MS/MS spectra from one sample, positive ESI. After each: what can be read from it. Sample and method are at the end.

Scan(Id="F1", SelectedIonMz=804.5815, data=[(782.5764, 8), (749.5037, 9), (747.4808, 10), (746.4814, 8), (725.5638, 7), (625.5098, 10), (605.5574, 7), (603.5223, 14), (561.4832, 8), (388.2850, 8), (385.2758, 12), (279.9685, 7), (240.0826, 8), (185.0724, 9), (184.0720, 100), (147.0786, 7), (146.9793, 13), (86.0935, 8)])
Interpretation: Tentatively the lipid PS 37:1 (C43H82NO10P, [M+H]+). This scan alone may not settle the call. Estimated probability 0.50. RT 8.0 min.
Peak formulas, by exact mass: 147.0786 C10H11O+; 388.2850 C24H38NO3+; 561.4832 C36H65O4+; 605.5574 C36H78O4P+ (C7H5NO6 lost)

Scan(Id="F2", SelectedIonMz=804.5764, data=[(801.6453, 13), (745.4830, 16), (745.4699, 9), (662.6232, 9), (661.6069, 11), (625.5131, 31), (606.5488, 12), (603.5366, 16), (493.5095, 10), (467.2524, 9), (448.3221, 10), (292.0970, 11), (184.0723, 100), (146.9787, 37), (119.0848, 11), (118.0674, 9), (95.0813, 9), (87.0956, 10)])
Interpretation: Ion formula probably C43H83NO10P+. Class: Glycerophospholipids. This scan alone may not settle the call. Estimated probability 0.78. RT 8.2 min.
Peak formulas, by exact mass: 119.0848 C9H11+; 292.0970 C18H14NO3+; 448.3221 C23H46NO7+; 603.5366 C39H71O4+

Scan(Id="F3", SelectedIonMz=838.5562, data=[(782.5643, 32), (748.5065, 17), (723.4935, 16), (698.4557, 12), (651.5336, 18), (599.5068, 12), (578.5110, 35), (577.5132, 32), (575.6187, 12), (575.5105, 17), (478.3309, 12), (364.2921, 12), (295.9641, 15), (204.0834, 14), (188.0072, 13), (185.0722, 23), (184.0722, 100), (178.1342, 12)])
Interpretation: Tentatively the lipid PC 38:5;O3 (C46H82NO11P, [M+H-H2O]+). Estimated probability 0.57. RT 8.2 min.
Peak formulas, by exact mass: 478.3309 C24H49NO6P+; 578.5110 C36H68NO4+; 723.4935 C41H72O8P+ (C5H9NO2 lost); 782.5643 C44H81NO8P+ (C2O2 lost)

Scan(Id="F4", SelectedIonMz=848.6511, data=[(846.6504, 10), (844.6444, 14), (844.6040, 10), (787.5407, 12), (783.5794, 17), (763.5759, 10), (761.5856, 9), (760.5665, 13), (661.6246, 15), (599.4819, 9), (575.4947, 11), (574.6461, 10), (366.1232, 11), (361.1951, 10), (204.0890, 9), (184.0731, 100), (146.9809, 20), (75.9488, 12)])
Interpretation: Tentatively the lipid PC O-42:6 (C50H90NO7P, [M+H]+). Estimated probability 0.57. RT 8.2 min.
Peak formulas, by exact mass: 361.1951 C28H25+; 760.5665 C45H79NO6P+ (C5H12O lost); 761.5856 C46H82O6P+ (C4H9NO lost); 763.5759 C49H80O4P+ (CH11NO3 lost)

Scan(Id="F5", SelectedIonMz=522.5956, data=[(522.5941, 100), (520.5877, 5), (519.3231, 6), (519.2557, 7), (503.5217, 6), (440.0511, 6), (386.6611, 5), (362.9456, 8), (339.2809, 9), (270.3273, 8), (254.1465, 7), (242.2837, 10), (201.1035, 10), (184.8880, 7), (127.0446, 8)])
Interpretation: Ion formula probably C36H76N+. This scan alone may not settle the call. RT 8.5 min.

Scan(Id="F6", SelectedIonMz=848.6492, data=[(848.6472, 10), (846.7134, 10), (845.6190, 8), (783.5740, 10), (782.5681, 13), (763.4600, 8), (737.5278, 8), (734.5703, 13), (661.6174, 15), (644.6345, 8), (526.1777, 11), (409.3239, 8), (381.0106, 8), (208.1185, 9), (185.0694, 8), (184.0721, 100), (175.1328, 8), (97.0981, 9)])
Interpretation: Ion formula probably C48H92NNaO7P+. This ion alone may not settle the call. Estimated probability 0.53. RT 8.5 min.
Peak formulas, by exact mass: 175.1328 C9H19O3+; 848.6472 C48H92NNaO7P+ precursor

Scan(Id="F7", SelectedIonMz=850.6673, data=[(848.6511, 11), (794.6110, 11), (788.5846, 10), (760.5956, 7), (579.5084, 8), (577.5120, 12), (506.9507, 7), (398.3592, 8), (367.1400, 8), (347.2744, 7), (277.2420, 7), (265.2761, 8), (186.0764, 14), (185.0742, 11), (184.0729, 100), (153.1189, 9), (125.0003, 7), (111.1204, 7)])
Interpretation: Likely the lipid PC O-42:5 (C50H92NO7P, [M+H]+). Estimated probability 0.74. RT 8.6 min.
Peak formulas, by exact mass: 125.0003 C2H6O4P+; 347.2744 C26H35+; 398.3592 C24H48NO3+; 760.5956 C46H83NO5P+ (C4H10O2 lost)

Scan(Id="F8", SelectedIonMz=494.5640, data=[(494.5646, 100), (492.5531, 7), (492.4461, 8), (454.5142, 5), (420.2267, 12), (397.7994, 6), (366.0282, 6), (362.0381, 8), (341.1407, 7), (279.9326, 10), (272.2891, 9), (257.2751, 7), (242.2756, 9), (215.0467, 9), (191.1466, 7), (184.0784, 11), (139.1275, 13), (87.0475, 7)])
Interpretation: Ion formula probably C34H72N+. This scan alone may not settle the call. RT 8.7 min.

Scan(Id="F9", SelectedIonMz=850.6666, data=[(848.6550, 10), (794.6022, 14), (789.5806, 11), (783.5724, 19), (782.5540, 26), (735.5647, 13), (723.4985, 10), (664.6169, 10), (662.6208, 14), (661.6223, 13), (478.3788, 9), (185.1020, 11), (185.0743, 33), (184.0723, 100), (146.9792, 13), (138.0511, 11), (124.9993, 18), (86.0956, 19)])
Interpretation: Likely the lipid PC O-42:5 (C50H92NO7P, [M+H]+). Estimated probability 0.85. RT 9.0 min.
Peak formulas, by exact mass: 86.0956 C5H12N+; 124.9993 C2H6O4P+; 735.5647 C44H80O6P+ (C6H13NO lost); 794.6022 C46H85NO7P+ (C4H8 lost)

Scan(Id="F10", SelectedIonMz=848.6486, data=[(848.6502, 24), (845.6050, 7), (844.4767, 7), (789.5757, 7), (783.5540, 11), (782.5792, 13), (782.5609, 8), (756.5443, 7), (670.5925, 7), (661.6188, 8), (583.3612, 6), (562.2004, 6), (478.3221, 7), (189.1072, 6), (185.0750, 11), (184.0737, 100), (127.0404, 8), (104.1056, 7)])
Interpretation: Ion formula probably C48H92NNaO7P+. This ion alone may not settle the call. Estimated probability 0.70. RT 9.1 min.
Peak formulas, by exact mass: 104.1056 C5H14NO+; 478.3221 C22H50NNaO6P+; 789.5757 C45H83NaO7P+ (C3H9N lost); 848.6502 C48H92NNaO7P+ precursor

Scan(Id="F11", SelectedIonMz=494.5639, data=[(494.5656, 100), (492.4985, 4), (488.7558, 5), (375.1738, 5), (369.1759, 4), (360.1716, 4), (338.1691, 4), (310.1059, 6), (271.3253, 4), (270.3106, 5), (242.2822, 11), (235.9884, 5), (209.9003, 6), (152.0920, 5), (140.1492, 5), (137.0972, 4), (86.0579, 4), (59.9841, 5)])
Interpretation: Ion formula probably C34H72N+. This scan alone may not settle the call. RT 9.2 min.

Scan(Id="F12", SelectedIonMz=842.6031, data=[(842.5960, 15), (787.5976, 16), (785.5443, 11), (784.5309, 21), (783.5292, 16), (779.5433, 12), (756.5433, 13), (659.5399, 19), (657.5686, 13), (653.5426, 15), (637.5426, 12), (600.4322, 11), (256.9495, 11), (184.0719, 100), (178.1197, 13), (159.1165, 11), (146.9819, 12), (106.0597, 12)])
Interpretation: Losses from the precursor: C3H9N to 783.5292. Fragments with one fitting formula: 159.1165 C12H15+. RT 9.4 min.

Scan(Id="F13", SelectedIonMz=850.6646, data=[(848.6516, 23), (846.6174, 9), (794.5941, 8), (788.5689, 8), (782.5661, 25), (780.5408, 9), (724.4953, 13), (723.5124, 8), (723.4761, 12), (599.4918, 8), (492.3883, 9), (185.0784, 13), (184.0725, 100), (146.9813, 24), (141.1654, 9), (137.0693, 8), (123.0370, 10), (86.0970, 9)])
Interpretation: Likely the lipid PC O-42:5 (C50H92NO7P, [M+H]+). RT 9.6 min.

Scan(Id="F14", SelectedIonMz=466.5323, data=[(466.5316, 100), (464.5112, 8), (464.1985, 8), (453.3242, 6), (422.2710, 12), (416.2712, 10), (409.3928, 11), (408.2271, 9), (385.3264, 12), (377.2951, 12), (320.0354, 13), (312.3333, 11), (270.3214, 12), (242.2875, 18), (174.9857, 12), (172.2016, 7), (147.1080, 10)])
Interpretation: Ion formula probably C32H68N+. This scan alone may not settle the call. RT 9.7 min.

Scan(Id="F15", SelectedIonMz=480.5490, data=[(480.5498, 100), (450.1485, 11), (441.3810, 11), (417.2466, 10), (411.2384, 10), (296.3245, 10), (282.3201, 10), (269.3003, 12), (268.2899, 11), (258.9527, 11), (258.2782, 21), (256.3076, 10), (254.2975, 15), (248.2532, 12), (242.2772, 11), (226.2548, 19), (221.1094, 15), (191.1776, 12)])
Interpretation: Ion formula probably C33H70N+. This scan alone may not settle the call. RT 10.3 min.

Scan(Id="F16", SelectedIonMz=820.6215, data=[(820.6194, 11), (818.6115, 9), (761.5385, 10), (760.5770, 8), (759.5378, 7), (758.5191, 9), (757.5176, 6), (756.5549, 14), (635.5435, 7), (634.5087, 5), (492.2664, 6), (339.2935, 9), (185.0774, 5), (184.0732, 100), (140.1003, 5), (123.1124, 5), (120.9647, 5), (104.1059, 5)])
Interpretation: Likely the lipid PC O-40:6 (C48H86NO7P, [M+H]+). Estimated probability 0.85. RT 10.4 min.
Peak formulas, by exact mass: 104.1059 C5H14NO+; 820.6194 C48H87NO7P+ precursor

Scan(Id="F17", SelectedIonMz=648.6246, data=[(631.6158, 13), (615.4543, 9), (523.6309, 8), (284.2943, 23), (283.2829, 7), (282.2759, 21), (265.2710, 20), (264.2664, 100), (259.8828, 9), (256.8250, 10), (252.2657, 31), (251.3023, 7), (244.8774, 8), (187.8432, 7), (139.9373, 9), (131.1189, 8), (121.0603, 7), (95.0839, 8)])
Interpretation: Likely the lipid Cer 42:2;O2 (C42H81NO3, [M+H]+). Estimated probability 0.74. RT 10.5 min.
Peak formulas, by exact mass: 95.0839 C7H11+; 252.2657 C17H34N+; 264.2664 C18H34N+; 282.2759 C18H36NO+; 284.2943 C18H38NO+

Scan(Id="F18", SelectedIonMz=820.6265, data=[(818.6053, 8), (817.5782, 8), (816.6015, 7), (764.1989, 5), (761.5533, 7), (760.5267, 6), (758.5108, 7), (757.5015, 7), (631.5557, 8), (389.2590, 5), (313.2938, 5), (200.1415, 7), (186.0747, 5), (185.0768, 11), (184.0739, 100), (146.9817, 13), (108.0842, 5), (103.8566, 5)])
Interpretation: Ion C48H87NO7P+, likely [M+H]+ of C48H86NO7P; structure open. Class: Glycerophospholipids. Estimated probability 0.74. RT 10.6 min.
Peak formulas, by exact mass: 186.0747 C8H12NO4+; 200.1415 C14H18N+

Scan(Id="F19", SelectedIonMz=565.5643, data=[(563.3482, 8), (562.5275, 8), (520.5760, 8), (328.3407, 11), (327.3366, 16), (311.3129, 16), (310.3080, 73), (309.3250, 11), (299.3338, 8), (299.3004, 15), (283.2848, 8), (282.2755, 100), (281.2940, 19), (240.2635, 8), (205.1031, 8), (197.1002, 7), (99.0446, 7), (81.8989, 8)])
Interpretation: Composition C36H73N2O2+; not identified further. This scan alone may not settle the call. Some main peaks are unassigned, so the spectrum may be mixed. RT 10.9 min.

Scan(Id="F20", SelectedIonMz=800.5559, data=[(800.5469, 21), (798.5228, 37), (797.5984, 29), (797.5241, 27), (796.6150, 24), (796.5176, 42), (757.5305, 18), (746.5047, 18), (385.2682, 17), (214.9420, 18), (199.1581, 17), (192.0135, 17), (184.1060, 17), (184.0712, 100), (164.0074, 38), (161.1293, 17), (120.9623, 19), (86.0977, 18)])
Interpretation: Unknown. RT 10.9 min.

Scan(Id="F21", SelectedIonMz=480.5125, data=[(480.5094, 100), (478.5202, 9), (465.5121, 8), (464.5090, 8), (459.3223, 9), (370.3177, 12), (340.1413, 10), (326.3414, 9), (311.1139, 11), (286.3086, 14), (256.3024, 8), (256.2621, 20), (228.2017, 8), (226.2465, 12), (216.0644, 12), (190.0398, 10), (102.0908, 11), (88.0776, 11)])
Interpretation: Ion formula probably C32H66NO+. RT 11.1 min.

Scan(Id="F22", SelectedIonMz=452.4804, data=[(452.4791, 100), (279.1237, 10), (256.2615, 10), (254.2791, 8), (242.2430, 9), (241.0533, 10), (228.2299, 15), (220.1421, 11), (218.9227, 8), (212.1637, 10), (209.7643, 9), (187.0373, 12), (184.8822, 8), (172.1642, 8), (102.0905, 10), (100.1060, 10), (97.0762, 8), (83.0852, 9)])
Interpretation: Ion formula probably C30H62NO+. This scan alone may not settle the call. RT 11.1 min.

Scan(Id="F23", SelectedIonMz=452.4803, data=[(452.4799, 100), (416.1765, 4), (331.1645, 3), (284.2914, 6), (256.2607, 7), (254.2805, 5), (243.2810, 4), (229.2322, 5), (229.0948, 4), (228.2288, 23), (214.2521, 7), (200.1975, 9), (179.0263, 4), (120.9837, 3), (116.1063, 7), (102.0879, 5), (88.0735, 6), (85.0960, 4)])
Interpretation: Ion formula probably C30H62NO+. This scan alone may not settle the call. RT 11.2 min.

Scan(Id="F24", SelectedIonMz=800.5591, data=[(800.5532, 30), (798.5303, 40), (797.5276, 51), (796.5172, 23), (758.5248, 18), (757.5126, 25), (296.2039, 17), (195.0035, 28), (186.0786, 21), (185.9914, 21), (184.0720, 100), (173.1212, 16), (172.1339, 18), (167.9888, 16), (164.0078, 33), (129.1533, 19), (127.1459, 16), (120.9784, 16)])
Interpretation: Fragments with one fitting formula: 172.1339 C9H18NO2+. RT 11.2 min.

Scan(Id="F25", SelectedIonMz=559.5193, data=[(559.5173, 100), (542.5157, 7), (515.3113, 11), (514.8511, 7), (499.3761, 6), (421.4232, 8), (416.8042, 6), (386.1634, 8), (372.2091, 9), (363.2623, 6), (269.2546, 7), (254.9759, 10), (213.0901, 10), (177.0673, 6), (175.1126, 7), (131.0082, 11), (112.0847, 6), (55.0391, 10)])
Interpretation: Ion formula probably C34H68N2NaO2+. This ion alone may not settle the call. RT 11.3 min.

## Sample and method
Instrument: maXis
Run type: blank
Title: 3D WinCF Tubes
Repository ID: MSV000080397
